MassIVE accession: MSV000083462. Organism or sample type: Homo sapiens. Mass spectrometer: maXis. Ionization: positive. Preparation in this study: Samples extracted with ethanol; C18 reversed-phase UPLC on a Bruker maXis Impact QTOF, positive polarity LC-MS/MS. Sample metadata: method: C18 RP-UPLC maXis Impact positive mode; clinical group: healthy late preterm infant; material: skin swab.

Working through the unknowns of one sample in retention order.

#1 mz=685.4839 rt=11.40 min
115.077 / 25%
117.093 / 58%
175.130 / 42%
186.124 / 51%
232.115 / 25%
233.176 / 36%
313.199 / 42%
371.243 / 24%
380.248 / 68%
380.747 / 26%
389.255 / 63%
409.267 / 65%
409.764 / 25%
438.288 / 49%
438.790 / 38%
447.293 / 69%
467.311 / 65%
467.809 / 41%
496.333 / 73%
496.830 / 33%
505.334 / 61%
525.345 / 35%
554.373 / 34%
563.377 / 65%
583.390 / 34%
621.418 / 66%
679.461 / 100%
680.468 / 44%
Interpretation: Small ions: 117.093 C6H13O2+, 115.077 C6H11O2+.

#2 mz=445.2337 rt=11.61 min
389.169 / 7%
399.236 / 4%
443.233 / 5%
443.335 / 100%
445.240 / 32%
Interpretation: Tentative composition C20H39NaO7P+. A better scan would help confirm this. Much of the strong signal is not assigned to this ion.

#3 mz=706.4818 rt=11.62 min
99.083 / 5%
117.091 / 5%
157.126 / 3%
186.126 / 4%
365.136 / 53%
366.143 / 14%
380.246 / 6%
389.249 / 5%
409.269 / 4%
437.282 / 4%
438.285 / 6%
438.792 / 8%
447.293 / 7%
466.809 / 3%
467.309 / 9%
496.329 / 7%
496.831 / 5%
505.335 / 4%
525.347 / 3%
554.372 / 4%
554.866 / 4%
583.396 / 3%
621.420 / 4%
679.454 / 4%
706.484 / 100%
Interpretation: Candidate ion formulas, none certain: C40H69NO7P+ 0.19.
